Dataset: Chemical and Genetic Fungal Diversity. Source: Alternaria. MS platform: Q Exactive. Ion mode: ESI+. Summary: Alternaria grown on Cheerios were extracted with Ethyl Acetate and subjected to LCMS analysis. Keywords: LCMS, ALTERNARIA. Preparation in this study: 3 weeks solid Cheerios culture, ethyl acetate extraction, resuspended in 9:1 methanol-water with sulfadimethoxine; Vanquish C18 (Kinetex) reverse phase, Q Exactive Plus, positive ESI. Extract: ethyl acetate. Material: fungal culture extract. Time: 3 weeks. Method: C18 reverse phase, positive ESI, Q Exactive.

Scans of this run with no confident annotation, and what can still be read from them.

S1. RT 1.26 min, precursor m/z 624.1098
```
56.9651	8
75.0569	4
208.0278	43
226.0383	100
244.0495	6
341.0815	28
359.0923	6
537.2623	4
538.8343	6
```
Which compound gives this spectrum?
Candidate ion formulas, none certain: C31H23NNaO12+, score 0.18. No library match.

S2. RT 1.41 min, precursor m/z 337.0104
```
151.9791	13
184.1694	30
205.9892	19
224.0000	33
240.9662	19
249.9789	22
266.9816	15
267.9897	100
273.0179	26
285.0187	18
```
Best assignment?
Likely iron adduct ion: FeC12H13N2O6+.

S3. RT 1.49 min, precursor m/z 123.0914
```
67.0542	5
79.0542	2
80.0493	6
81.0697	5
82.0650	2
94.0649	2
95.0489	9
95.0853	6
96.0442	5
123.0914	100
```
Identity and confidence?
Fragments: 80.0493 C5H6N+, 67.0542 C5H7+. C7H11N2+; most likely C7H10N2 as [M+H]+. No structure assigned.

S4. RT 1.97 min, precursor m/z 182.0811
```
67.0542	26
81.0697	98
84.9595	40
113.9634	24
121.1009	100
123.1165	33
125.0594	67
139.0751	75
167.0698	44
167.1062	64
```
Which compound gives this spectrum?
Neutral losses: HNCO to 139.0751. Main product ions: 139.0751 C8H11O2+, 125.0594 C7H9O2+, 81.0697 C6H9+. Composition C9H12NO3+; not identified further.

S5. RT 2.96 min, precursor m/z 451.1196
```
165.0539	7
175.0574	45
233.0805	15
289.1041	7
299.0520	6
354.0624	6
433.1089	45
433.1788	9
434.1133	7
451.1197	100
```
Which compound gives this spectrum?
Neutral losses: H2O to 433.1089. Candidate ion formulas, none certain: C17H27N2O8S2+, score 0.55. If right, neutral C17H26N2O8S2, [M+H]+. Assuming C17H27N2O8S2+: peaks explained: 433.1089 C17H25N2O7S2+, 289.1041 C12H21N2O2S2+, 233.0805 C13H13O4+, 175.0574 C11H11S+. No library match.

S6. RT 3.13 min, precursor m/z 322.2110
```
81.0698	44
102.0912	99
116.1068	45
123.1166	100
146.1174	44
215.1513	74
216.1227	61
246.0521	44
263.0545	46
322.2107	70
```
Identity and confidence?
Low-mass fragments fit 123.1166 C9H15+, 116.1068 C6H14NO+, 102.0912 C5H12NO+. No formula scored well. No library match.

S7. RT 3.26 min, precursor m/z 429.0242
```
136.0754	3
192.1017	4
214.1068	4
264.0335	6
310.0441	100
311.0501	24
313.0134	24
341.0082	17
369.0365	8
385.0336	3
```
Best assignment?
Tentative composition C18H14NaO9S+. This ion alone may not settle the call.

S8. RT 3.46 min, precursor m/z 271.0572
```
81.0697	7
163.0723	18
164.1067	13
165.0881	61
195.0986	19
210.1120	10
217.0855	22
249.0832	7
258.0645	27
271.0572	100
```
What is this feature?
Composition C13H12NaO5+; not identified further. This ion alone may not settle the call. Much of the strong signal is not assigned to this ion.

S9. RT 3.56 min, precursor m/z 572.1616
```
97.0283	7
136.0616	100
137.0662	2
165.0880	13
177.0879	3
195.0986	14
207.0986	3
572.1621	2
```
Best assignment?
Low-mass fragments fit 136.0616 C5H6N5+, 97.0283 C5H5O2+. Commonly read as 136.0616 (protonated adenine), though other structures fit. No formula scored well. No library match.

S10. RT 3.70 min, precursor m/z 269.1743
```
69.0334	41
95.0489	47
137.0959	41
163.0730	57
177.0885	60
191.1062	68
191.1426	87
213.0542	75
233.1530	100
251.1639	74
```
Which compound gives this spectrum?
Neutral losses: H2O to 251.1639, 2 H2O to 233.1530. Low-mass fragments fit 137.0959 C9H13O+, 95.0489 C6H7O+, 69.0334 C4H5O+. No formula scored well. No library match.

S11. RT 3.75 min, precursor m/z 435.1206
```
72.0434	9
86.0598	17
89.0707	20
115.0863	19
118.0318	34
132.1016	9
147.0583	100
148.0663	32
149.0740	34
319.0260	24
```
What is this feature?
Low-mass fragments fit 115.0863 C5H11N2O+, 89.0707 C3H9N2O+, 86.0598 C4H8NO+. Candidate ion formulas, none certain: C20H23N2O7S+, score 0.37. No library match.

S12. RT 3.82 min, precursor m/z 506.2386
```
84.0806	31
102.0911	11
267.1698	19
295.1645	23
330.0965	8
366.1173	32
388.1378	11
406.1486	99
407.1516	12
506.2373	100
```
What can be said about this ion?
Low-mass fragments fit 102.0911 C5H12NO+, 84.0806 C5H10N+. Commonly read as 84.0806 (lysine or pipecolate immonium), though other structures fit. No formula scored well. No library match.

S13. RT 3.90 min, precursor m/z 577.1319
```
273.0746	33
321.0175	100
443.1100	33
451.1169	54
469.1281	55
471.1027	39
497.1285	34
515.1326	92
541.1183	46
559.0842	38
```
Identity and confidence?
No formula scored well. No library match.

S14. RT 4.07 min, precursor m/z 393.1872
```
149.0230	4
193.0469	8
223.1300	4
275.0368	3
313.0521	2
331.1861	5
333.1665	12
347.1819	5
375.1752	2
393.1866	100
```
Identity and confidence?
Neutral losses: CH2O2 to 347.1819, C2H4O2 to 333.1665. No formula scored well. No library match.

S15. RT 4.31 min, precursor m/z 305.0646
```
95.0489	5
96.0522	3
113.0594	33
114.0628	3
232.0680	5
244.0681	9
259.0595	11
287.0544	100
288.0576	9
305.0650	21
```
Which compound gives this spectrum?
Neutral losses: H2O to 287.0544, CH2O2 to 259.0595. Peaks explained: 287.0544 C15H11O6+, 259.0595 C14H11O5+. C15H13O7+; most likely C15H12O7 as [M+H]+. No structure assigned.
